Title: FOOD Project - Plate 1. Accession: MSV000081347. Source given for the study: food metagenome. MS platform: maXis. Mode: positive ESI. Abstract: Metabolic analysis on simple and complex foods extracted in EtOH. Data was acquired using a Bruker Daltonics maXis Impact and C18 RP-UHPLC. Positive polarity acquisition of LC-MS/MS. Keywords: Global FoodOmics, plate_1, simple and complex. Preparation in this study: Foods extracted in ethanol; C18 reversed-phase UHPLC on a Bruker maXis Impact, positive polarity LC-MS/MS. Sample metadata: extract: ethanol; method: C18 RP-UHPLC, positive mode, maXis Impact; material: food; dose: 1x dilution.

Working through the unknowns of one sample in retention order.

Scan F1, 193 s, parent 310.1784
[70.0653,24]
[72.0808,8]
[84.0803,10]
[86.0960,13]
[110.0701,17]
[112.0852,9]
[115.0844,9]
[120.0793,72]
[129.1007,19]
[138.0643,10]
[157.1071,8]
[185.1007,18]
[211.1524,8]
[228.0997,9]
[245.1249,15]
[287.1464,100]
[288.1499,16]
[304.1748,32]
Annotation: Tentative composition C15H24N3O4+. The call may need more than this one scan. Some main peaks are unassigned, so the spectrum may be mixed.

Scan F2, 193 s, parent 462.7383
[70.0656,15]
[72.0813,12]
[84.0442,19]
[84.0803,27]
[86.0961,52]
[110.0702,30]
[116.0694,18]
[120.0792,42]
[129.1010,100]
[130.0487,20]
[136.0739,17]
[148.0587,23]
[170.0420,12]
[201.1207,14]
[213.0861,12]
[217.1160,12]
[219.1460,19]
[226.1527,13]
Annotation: By mass alone: 116.0694 C5H10NO2+, 86.0961 C5H12N+, 84.0803 C5H10N+, 84.0442 C4H6NO+, 72.0813 C4H10N+, 70.0656 C4H8N+. Commonly read as 86.0961 (leucine or isoleucine immonium), 84.0803 (lysine or pipecolate immonium), 84.0442 (glutamate or glutamine fragment), though other structures fit.

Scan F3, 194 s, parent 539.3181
[84.0811,11] [C5H10N+]
[86.0964,21] [C5H12N+]
[110.0708,14] [C5H8N3+]
[112.1112,12] [C7H14N+]
[120.0802,16] [C8H10N+]
[129.1013,42]
[129.1379,33] [C7H17N2+]
[147.0432,39] [C9H7O2+]
[155.1172,11] [C8H15N2O+]
[191.0686,44] [C9H9N3O2+•]
[204.1008,10]
[247.1414,11]
[248.1260,22]
[275.1731,11]
[319.1993,30]
[375.2369,25] [C20H31N4O3+]
[393.2839,25] [C21H37N4O3+]
[539.3191,100] [C30H43N4O5+ (precursor)]
Annotation: Ion C30H43N4O5+, likely [M+H]+ of C30H42N4O5; structure open. (p = 0.78).
Candidates for C30H42N4O5 [M+H]+, with the chance of each: COc1ccc(C=CC(=O)N2CCCCNCCCNC(c3ccc(O)cc3)CC(=O)NCCC2)cc1OC (in silico), p=11%; not listed, p=89%

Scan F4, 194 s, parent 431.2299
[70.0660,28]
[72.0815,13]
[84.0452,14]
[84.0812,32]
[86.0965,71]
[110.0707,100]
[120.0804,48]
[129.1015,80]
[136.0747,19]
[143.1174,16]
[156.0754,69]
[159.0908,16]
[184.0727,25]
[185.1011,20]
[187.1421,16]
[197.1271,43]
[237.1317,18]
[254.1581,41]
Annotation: By mass alone: 120.0804 C8H10N+, 86.0965 C5H12N+, 84.0812 C5H10N+, 84.0452 C4H6NO+, 72.0815 C4H10N+, 70.0660 C4H8N+. Commonly read as 120.0804 (phenylalanine immonium), 84.0812 (lysine or pipecolate immonium), 70.0660 (proline immonium), though other structures fit.

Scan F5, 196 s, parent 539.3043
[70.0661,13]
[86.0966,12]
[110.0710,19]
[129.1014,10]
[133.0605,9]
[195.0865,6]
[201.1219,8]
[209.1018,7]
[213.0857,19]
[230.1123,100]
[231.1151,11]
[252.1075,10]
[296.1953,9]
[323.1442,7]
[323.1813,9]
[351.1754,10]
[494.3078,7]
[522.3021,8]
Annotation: By mass alone: 86.0966 C5H12N+, 70.0661 C4H8N+.

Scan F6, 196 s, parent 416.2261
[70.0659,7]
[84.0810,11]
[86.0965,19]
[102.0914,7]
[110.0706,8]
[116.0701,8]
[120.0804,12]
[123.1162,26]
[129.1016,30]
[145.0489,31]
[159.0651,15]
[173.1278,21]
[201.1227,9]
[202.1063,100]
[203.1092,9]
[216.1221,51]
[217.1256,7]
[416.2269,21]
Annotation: By mass alone: 120.0804 C8H10N+, 116.0701 C5H10NO2+, 86.0965 C5H12N+, 84.0810 C5H10N+, 70.0659 C4H8N+. Commonly read as 86.0965 (leucine or isoleucine immonium), though other structures fit.

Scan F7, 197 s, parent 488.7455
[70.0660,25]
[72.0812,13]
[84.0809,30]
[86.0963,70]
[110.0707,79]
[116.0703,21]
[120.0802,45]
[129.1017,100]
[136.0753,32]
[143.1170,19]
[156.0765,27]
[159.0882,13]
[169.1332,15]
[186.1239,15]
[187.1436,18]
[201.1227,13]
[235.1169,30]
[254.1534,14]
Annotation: By mass alone: 116.0703 C5H10NO2+, 110.0707 C5H8N3+, 86.0963 C5H12N+, 84.0809 C5H10N+, 72.0812 C4H10N+, 70.0660 C4H8N+. Commonly read as 110.0707 (histidine immonium), 86.0963 (leucine or isoleucine immonium), 84.0809 (lysine or pipecolate immonium), though other structures fit.

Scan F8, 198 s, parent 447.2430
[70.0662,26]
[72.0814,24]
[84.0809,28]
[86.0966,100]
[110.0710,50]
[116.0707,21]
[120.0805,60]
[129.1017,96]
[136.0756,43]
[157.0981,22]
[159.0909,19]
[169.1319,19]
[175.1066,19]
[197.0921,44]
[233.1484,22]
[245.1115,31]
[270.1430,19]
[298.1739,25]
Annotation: By mass alone: 120.0805 C8H10N+, 116.0707 C5H10NO2+, 86.0966 C5H12N+, 84.0809 C5H10N+, 72.0814 C4H10N+, 70.0662 C4H8N+. Commonly read as 120.0805 (phenylalanine immonium), 86.0966 (leucine or isoleucine immonium), 84.0809 (lysine or pipecolate immonium), though other structures fit.

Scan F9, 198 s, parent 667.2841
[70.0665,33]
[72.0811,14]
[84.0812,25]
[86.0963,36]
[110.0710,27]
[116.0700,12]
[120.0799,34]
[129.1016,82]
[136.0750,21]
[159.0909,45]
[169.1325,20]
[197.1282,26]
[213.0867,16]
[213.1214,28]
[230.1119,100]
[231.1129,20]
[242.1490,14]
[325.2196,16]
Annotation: By mass alone: 116.0700 C5H10NO2+, 86.0963 C5H12N+, 84.0812 C5H10N+, 72.0811 C4H10N+. Commonly read as 86.0963 (leucine or isoleucine immonium), 84.0812 (lysine or pipecolate immonium), though other structures fit.

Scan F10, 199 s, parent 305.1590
[70.0658,55] [C4H8N+]
[84.0808,4] [C5H10N+]
[86.0968,21] [C5H12N+]
[87.0998,9]
[110.0713,6] [C5H8N3+]
[112.0866,52] [C5H10N3+]
[117.0332,12] [C8H5O+]
[123.1151,6]
[136.0615,4]
[143.1175,10] [C7H15N2O+]
[144.1201,6]
[145.0277,62] [C9H5O2+]
[146.0299,9]
[149.0594,9] [C9H9O2+]
[177.0538,100] [C10H9O3+]
[178.0581,8]
[194.0804,5] [C10H12NO3+]
[202.1066,22]
Annotation: Ion C15H21N4O3+, likely [M+H]+ of C15H20N4O3; structure open. Likely class: Cinnamic acids and derivatives. (p = 0.76).
Candidates for C15H20N4O3 [M+H]+, with the chance of each: COc1cc(C=CC(=O)NC2CCCN2C(=N)N)ccc1O (in silico), p=17%; COc1ccc(C=CC(=O)NC2CCCN2C(=N)N)cc1O, p=6%; not listed, p=77%

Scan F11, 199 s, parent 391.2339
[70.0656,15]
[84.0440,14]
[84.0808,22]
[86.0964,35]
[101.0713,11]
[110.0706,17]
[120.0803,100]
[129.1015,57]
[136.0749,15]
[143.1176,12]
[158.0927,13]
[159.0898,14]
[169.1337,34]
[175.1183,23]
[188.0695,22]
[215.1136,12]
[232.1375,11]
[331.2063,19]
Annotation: By mass alone: 120.0803 C8H10N+, 101.0713 C4H9N2O+, 86.0964 C5H12N+, 84.0808 C5H10N+, 84.0440 C4H6NO+, 70.0656 C4H8N+. Commonly read as 120.0803 (phenylalanine immonium), 86.0964 (leucine or isoleucine immonium), 84.0808 (lysine or pipecolate immonium), though other structures fit. Tentative formulas, best first: C20H31N4O4+ (88% of fragment height).

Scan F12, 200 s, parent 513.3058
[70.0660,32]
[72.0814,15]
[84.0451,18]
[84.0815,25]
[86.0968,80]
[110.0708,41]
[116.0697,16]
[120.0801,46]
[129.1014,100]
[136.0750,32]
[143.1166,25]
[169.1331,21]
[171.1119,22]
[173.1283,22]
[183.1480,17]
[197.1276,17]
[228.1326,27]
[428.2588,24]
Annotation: By mass alone: 116.0697 C5H10NO2+, 86.0968 C5H12N+, 84.0815 C5H10N+, 84.0451 C4H6NO+, 72.0814 C4H10N+, 70.0660 C4H8N+. Commonly read as 86.0968 (leucine or isoleucine immonium), 84.0815 (lysine or pipecolate immonium), 84.0451 (glutamate or glutamine fragment), though other structures fit.

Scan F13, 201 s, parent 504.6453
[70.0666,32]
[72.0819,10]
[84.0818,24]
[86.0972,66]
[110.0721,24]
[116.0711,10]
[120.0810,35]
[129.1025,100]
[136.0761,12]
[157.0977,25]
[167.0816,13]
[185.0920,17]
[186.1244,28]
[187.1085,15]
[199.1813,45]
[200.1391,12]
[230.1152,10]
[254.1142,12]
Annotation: By mass alone: 120.0810 C8H10N+, 116.0711 C5H10NO2+, 86.0972 C5H12N+, 84.0818 C5H10N+, 72.0819 C4H10N+. Commonly read as 120.0810 (phenylalanine immonium), 86.0972 (leucine or isoleucine immonium), 84.0818 (lysine or pipecolate immonium), though other structures fit.

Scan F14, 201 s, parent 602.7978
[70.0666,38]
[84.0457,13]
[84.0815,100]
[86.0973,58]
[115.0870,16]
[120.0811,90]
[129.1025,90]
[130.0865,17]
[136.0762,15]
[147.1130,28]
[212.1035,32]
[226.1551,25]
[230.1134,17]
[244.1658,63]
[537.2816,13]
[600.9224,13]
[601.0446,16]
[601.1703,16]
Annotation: By mass alone: 120.0811 C8H10N+, 115.0870 C5H11N2O+, 86.0973 C5H12N+, 84.0815 C5H10N+. Commonly read as 120.0811 (phenylalanine immonium), 86.0973 (leucine or isoleucine immonium), 84.0815 (lysine or pipecolate immonium), though other structures fit.

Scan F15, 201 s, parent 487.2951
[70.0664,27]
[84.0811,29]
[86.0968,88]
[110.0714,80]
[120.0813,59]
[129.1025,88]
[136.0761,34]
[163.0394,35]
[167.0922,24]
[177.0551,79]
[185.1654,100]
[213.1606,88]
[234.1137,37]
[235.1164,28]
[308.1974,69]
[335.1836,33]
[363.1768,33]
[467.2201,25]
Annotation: By mass alone: 120.0813 C8H10N+, 86.0968 C5H12N+, 84.0811 C5H10N+. Commonly read as 120.0813 (phenylalanine immonium), 84.0811 (lysine or pipecolate immonium), though other structures fit.

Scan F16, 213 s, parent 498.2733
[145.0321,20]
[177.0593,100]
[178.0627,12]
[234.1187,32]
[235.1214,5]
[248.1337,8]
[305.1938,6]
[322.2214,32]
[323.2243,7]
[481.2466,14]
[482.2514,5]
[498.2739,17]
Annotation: Mass differences fit NH3 to 481.2466.

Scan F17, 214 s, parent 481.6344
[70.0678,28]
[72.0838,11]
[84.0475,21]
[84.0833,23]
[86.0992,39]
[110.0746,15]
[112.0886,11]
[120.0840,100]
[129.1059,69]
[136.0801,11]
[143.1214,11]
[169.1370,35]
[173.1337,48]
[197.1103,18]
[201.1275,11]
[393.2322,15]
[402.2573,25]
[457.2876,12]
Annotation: By mass alone: 173.1337 C13H17+.

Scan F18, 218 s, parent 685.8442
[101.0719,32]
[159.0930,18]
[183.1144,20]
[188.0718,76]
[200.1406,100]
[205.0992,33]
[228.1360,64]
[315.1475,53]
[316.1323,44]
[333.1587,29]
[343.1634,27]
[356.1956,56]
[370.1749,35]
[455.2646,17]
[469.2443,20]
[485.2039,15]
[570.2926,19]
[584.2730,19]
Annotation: By mass alone: 101.0719 C4H9N2O+.

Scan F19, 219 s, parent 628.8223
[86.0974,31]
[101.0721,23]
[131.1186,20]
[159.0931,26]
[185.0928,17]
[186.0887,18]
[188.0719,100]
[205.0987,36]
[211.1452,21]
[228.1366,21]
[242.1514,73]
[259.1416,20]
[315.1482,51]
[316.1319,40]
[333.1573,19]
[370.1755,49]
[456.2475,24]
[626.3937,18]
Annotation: By mass alone: 131.1186 C6H15N2O+, 101.0721 C4H9N2O+, 86.0974 C5H12N+. Commonly read as 86.0974 (leucine or isoleucine immonium), though other structures fit.

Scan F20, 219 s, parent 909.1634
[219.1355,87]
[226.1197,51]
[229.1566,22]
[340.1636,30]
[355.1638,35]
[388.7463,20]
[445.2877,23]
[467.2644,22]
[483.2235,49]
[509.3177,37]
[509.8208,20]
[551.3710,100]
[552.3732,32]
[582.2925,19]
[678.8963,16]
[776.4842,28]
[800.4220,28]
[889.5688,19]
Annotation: Unknown.

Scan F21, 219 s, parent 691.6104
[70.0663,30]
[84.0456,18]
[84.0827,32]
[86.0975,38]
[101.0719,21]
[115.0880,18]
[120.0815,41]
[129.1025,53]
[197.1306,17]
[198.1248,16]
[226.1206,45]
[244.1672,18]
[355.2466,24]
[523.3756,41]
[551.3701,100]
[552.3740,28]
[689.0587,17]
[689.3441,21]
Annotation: By mass alone: 120.0815 C8H10N+, 101.0719 C4H9N2O+, 86.0975 C5H12N+, 84.0456 C4H6NO+, 70.0663 C4H8N+. Commonly read as 120.0815 (phenylalanine immonium), 86.0975 (leucine or isoleucine immonium), 84.0456 (glutamate or glutamine fragment), though other structures fit.

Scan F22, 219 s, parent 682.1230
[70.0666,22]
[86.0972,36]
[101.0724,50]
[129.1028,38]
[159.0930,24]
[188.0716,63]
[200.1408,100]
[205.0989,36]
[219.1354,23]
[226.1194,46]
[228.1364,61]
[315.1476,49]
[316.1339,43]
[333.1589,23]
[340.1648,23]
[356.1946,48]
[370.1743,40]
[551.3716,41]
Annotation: By mass alone: 86.0972 C5H12N+. Commonly read as 86.0972 (leucine or isoleucine immonium), though other structures fit.

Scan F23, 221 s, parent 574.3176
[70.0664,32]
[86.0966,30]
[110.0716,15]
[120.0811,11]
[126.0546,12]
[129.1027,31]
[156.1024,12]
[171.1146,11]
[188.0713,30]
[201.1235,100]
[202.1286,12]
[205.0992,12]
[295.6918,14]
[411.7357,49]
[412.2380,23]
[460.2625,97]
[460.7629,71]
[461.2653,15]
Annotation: By mass alone: 156.1024 C8H14NO2+, 120.0811 C8H10N+, 86.0966 C5H12N+. Commonly read as 86.0966 (leucine or isoleucine immonium), though other structures fit.

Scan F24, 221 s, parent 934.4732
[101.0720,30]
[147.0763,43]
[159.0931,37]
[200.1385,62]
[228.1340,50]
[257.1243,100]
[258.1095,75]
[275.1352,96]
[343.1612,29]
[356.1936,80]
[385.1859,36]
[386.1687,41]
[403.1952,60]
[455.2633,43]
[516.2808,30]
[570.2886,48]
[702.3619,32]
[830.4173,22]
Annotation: By mass alone: 101.0720 C4H9N2O+.

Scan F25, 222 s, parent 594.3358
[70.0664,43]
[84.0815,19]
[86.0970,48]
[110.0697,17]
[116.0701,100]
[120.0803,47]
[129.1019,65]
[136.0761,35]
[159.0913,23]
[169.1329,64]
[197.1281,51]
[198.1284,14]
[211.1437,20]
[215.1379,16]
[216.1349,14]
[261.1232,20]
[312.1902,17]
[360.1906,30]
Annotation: By mass alone: 159.0913 C10H11N2+, 120.0803 C8H10N+, 116.0701 C5H10NO2+, 86.0970 C5H12N+, 84.0815 C5H10N+. Commonly read as 159.0913 (tryptophan immonium), 120.0803 (phenylalanine immonium), 86.0970 (leucine or isoleucine immonium), though other structures fit.
